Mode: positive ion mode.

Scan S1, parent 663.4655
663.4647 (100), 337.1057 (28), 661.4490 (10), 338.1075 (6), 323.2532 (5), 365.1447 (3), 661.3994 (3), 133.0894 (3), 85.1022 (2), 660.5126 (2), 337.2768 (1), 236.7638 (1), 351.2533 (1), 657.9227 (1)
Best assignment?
Tentative composition C33H68NaO11+. This ion alone may not settle the call. RT 6.4 min.

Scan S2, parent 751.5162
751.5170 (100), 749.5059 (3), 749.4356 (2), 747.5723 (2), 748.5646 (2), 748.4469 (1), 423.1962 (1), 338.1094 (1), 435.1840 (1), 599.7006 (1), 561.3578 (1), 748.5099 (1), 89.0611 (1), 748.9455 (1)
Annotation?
Tentative composition C37H76NaO13+. This ion alone may not settle the call. RT 6.4 min.

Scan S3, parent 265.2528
265.2521 (100, C18H33O+ precursor), 247.2419 (29, C18H31+), 135.1157 (23, C10H15+), 97.1005 (23, C7H13+), 95.0843 (20), 149.1324 (16, C11H17+), 109.1007 (14, C8H13+), 121.0975 (11), 93.0694 (9, C7H9+), 123.1184 (8), 111.0841 (7), 124.1219 (6), 83.0838 (6), 150.1398 (6)
What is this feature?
Ion formula C18H33O+; adduct and structure open. A better scan would help confirm this. RT 6.4 min.

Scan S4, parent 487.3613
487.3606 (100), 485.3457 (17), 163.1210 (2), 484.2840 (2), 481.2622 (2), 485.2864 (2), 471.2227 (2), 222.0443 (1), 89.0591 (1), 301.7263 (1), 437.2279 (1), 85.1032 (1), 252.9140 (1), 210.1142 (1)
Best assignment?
Tentative composition C25H52NaO7+. This ion alone may not settle the call. RT 6.4 min.

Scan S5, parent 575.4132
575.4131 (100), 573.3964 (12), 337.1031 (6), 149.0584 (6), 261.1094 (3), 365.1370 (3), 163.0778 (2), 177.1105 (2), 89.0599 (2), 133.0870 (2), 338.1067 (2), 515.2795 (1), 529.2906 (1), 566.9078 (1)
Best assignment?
Tentative composition C29H60NaO9+. This ion alone may not settle the call. RT 6.4 min.

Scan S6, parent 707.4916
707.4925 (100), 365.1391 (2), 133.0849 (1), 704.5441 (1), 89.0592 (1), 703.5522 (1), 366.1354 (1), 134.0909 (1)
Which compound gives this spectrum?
Tentative composition C35H72NaO12+. This ion alone may not settle the call. RT 6.5 min.

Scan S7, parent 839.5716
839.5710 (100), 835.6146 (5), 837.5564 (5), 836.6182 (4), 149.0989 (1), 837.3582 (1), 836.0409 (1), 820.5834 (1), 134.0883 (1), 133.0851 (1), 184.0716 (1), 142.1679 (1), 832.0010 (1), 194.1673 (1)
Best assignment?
Tentative composition C41H84NaO15+. This ion alone may not settle the call. RT 6.4 min.

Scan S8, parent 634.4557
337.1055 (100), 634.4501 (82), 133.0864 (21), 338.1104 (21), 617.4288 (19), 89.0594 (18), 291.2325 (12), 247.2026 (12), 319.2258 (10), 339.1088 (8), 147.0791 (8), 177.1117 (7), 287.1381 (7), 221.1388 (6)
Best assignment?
Tentative composition C33H64NO10+. A better scan would help confirm this. RT 6.3 min.

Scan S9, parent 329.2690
95.0855 (100, C7H11+), 81.0696 (74, C6H9+), 109.1023 (70), 137.1320 (45, C10H17+), 251.2377 (41, C17H31O+), 135.1181 (38), 149.0598 (34), 83.0854 (33, C6H11+), 233.2270 (31, C17H29+), 123.1167 (31, C9H15+), 293.2470 (31, C19H33O2+), 121.0995 (31), 149.1339 (28), 93.0713 (27)
What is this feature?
[M+H]+ of C19H36O4; a weak lead is Avocadene 1-acetate, C=CCCCCCCCCCCCC(O)CC(O)COC(C)=O or something close to it. RT 6.4 min.
Candidates for C19H36O4 [M+H]+, with the chance of each: Avocadene 1-acetate, C=CCCCCCCCCCCCC(O)CC(O)COC(C)=O, p=0.65; [(3R,5R)-1,3-dihydroxyheptadec-16-en-5-yl] acetate, C=CCCCCCCCCCCC(CC(O)CCO)OC(C)=O, p=0.07; 3,5-dihydroxyheptadec-16-enyl acetate, C=CCCCCCCCCCCC(O)CC(O)CCOC(C)=O, p=0.05; 1,5-dihydroxyheptadec-16-en-3-yl acetate, C=CCCCCCCCCCCC(O)CC(CCO)OC(C)=O, p=0.04; none of these, p=0.19

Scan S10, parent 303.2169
89.0231 (100, C3H5O3+), 145.0857 (85, C7H13O3+), 201.1480 (18, C11H21O3+), 146.0900 (8), 219.1592 (4, C11H23O4+), 90.0262 (3), 202.1529 (2), 173.0801 (2), 303.2132 (1, C16H31O5+ precursor), 99.0070 (1), 107.0340 (1), 191.0894 (1)
Best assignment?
Likely dibutyl 2-butoxybutanedioate, CCCCOC(=O)CC(OCCCC)C(=O)OCCCC (C16H30O5, [M+H]+). RT 6.6 min.
Candidates for C16H30O5 [M+H]+, with the chance of each: dibutyl 2-butoxybutanedioate, CCCCOC(=O)CC(OCCCC)C(=O)OCCCC, p=0.72; bis(2-methylpropyl) 2-(2-methylpropoxy)butanedioate, CC(C)COC(=O)CC(OCC(C)C)C(=O)OCC(C)C, p=0.03; none of these, p=0.25

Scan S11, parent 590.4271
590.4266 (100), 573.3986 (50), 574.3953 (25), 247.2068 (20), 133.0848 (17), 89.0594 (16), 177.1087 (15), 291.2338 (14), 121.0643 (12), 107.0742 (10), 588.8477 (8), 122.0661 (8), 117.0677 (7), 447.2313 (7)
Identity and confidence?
Tentative composition C31H60NO9+. RT 6.3 min.

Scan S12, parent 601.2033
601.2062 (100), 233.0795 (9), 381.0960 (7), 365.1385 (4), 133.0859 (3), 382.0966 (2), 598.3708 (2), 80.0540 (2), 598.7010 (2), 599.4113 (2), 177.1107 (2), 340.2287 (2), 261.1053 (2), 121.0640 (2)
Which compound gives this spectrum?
Tentative composition C32H34NaO10+. A better scan would help confirm this. RT 6.3 min.

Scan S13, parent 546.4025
529.3741 (100, C29H53O8+), 546.4003 (93, C29H56NO8+ precursor), 89.0596 (41), 133.0853 (34), 337.1036 (21), 165.0899 (19, C10H13O2+), 530.3682 (19, C28H52NO8+), 247.2094 (18), 221.1396 (18), 177.1121 (17), 291.2333 (15), 403.2293 (15), 209.1167 (14, C12H17O3+), 232.1278 (13)
Identity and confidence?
Ion formula C29H56NO8+; adduct and structure open. A better scan would help confirm this. RT 6.3 min.
Candidates for C29H52O8 [M+NH4]+, with the chance of each: CCCCCCCCCc1ccc(OCCOCCOCCOCCOCCOCCOCCO)cc1, p=0.32; CCCCCCCCCc1ccccc1OCCOCCOCCOCCOCCOCCOCCO, p=0.03; none of these, p=0.65

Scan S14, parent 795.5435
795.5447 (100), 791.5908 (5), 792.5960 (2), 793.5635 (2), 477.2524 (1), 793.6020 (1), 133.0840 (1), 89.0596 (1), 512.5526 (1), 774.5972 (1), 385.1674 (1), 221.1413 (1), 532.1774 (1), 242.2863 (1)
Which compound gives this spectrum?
Tentative composition C39H80NaO14+. This ion alone may not settle the call. RT 6.4 min.

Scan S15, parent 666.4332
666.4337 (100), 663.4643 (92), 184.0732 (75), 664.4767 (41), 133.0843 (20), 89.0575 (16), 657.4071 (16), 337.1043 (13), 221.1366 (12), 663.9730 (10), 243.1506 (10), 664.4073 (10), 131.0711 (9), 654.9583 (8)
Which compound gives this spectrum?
Ion formula C33H65NO10P+; adduct and structure open. A better scan would help confirm this. RT 6.3 min.

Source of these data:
Source: Homo sapiens
Mass spectrometer: maXis
Sample metadata: material: feces
Dataset: Danone fermentation study
Tags: fecal, fermentation, fermented foods
